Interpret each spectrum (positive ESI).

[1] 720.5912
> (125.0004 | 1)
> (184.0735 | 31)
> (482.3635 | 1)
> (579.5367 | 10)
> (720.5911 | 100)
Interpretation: Likely the lipid PC O-32:0 (C40H82NO7P, [M+H]+). Retention 7.1 min.
Annotated peaks: 184.0735 = C5H15NO4P+; 579.5367 = C37H71O4+; 720.5911 = C40H83NO7P+ precursor

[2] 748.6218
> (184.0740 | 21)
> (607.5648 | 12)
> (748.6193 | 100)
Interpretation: C42H87NO7P+; most likely C42H86NO7P as [M+H]+. No structure assigned. Likely class: Glycerophospholipids. Retention 7.8 min.
Annotated peaks: 184.0740 = C5H15NO4P+; 607.5648 = C39H75O4+; 748.6193 = C42H87NO7P+ precursor

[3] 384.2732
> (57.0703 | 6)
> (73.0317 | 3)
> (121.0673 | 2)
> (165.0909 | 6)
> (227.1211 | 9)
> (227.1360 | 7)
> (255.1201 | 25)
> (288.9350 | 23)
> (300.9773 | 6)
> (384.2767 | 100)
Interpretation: Ion formula probably C21H38NO5+. This scan alone may not settle the call. Retention 7.0 min.

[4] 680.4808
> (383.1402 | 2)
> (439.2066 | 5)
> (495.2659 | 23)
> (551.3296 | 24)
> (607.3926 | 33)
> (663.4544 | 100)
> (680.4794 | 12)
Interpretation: [M+NH4]+ of C42H63O4P, probably Tris(2,4-di-tert-butylphenyl)phosphate, CC(C)(C)c1ccc(OP(=O)(Oc2ccc(C(C)(C)C)cc2C(C)(C)C)Oc2ccc(C(C)(C)C)cc2C(C)(C)C)c(C(C)(C)C)c1. Likely class: Organic phosphoric acids and derivatives. Retention 7.6 min.
Chance of each structure for C42H63O4P [M+NH4]+: Tris(2,4-di-tert-butylphenyl)phosphate, CC(C)(C)c1ccc(OP(=O)(Oc2ccc(C(C)(C)C)cc2C(C)(C)C)Oc2ccc(C(C)(C)C)cc2C(C)(C)C)c(C(C)(C)C)c1 (0.73); tris(3,5-ditert-butylphenyl) phosphate, CC(C)(C)c1cc(OP(=O)(Oc2cc(C(C)(C)C)cc(C(C)(C)C)c2)Oc2cc(C(C)(C)C)cc(C(C)(C)C)c2)cc(C(C)(C)C)c1 (0.04); something else (0.23)
Annotated peaks: 439.2066 = C26H32O4P+; 495.2659 = C30H40O4P+; 551.3296 = C34H48O4P+; 607.3926 = C38H56O4P+ (loss of C4H11N); 663.4544 = C42H64O4P+ (loss of NH3); 680.4794 = C42H67NO4P+ precursor

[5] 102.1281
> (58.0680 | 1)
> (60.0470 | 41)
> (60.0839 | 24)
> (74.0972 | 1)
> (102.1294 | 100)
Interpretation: Ion formula probably C6H16N+. Retention 7.7 min.

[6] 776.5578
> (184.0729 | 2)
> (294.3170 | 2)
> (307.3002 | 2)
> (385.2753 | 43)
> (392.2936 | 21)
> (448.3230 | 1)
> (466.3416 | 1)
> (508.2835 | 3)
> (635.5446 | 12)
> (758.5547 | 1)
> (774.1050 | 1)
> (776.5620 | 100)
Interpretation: A weak lead: PE O-40:7, C45H78NO7P, [M+H]+. Retention 7.1 min.
Annotated peaks: 294.3170 = C20H40N+; 385.2753 = C25H37O3+; 508.2835 = C27H43NO6P+; 635.5446 = C43H71O3+; 776.5620 = C45H79NO7P+ precursor

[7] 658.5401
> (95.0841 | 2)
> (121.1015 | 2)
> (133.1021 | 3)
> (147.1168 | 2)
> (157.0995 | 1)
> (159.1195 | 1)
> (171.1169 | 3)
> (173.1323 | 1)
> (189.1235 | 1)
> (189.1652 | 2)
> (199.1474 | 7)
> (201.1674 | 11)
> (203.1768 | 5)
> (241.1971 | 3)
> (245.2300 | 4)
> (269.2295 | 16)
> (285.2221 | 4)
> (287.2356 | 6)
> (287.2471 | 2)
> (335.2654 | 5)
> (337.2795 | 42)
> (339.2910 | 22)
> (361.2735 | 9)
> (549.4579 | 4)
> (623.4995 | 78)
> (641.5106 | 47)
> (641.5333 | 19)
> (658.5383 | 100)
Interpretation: The ion is C41H72NO5+. This scan alone may not settle the call. Retention 7.3 min.

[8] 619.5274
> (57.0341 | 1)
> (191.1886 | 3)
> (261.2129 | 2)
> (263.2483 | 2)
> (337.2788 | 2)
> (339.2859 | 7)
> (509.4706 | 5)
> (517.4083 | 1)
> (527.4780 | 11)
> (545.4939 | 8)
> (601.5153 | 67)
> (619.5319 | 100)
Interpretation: Ion formula probably C39H71O5+. This scan alone may not settle the call. Retention 7.7 min.

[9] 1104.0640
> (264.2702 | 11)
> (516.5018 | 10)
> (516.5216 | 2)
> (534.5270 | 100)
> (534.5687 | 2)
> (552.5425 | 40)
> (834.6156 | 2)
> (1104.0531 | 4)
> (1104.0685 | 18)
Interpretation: Ion formula probably C70H139N2O6+. Much of the strong signal is not assigned to this ion. Retention 7.2 min.

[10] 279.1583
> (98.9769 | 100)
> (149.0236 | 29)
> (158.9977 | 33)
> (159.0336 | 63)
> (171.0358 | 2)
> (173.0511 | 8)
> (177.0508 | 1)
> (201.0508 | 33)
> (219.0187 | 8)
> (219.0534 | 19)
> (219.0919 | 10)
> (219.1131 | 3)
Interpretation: Probably not a sample metabolite as such: calcium adduct ion, CaC10H27N2O4+. Retention 7.9 min.

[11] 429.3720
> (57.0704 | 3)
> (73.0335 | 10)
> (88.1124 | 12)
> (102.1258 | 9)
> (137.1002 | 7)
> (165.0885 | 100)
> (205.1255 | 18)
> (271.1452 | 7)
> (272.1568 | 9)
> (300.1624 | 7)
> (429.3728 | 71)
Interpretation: The ion is C29H49O2+. This scan alone may not settle the call. Retention 7.5 min.

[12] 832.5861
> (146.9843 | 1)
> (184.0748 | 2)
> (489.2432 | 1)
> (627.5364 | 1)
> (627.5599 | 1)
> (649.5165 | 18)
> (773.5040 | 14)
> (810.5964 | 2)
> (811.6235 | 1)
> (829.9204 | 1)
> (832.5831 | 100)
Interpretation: C46H84NNaO8P+; most likely C46H84NO8P as [M+Na]+. No structure assigned. Likely class: Glycerophospholipids. Retention 6.9 min.
Annotated peaks: 146.9843 = C4H4O4P+; 832.5831 = C46H84NNaO8P+ precursor

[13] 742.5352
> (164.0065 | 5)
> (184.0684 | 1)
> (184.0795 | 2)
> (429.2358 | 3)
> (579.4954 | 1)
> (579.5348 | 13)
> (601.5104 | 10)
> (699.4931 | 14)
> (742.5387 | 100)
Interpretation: Ion formula probably C39H78NNaO8P+. Likely class: Glycerophospholipids. Retention 7.3 min.
Annotated peaks: 579.4954 = C34H68NaO5+; 699.4931 = C37H73NaO8P+ (loss of C2H5N); 742.5387 = C39H78NNaO8P+ precursor

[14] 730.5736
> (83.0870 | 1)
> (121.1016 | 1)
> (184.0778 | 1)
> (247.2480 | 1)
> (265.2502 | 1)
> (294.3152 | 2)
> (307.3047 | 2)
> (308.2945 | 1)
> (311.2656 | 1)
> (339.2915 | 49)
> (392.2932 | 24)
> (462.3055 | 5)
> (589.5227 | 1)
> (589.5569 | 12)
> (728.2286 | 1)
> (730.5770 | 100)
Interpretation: A weak lead: PE O-36:2, C41H80NO7P, [M+H]+. Retention 7.7 min.
Annotated peaks: 294.3152 = C20H40N+; 339.2915 = C21H39O3+; 392.2932 = C20H43NO4P+; 589.5569 = C39H73O3+; 730.5770 = C41H81NO7P+ precursor

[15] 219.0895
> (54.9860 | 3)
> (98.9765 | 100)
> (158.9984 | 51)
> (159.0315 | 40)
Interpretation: Likely metal adduct ion. Retention 7.0 min.

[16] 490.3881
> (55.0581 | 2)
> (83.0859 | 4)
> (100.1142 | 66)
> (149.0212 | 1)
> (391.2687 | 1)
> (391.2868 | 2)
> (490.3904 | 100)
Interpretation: The ion is C30H52NO4+. This scan alone may not settle the call. Retention 7.6 min.

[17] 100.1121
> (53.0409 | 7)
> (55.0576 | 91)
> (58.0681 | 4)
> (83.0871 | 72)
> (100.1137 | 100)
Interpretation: Ion formula probably C6H14N+. This scan alone may not settle the call. Retention 8.0 min.

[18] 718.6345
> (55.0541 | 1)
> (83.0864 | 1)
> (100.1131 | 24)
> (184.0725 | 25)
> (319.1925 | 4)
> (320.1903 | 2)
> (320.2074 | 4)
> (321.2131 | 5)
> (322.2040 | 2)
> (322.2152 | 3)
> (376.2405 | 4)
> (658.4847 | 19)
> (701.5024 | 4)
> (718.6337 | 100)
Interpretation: Small ions: 100.1131 C6H14N+, 83.0864 C6H11+. No confident formula. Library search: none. Retention 7.7 min.

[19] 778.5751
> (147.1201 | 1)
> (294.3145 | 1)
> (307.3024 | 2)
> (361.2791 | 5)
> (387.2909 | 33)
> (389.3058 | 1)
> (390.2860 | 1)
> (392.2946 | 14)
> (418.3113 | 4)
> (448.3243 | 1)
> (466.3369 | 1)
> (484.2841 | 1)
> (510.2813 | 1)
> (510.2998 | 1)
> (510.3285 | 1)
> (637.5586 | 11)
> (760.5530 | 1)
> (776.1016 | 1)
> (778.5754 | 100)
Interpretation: A weak lead: PE O-40:6, C45H80NO7P, [M+H]+. Retention 7.3 min.
Annotated peaks: 294.3145 = C20H40N+; 361.2791 = C26H35N+•; 387.2909 = C25H39O3+; 510.2998 = C27H45NO6P+; 637.5586 = C43H73O3+; 778.5754 = C45H81NO7P+ precursor

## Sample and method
Method: QTOF positive mode
Run type: pooled QC
Data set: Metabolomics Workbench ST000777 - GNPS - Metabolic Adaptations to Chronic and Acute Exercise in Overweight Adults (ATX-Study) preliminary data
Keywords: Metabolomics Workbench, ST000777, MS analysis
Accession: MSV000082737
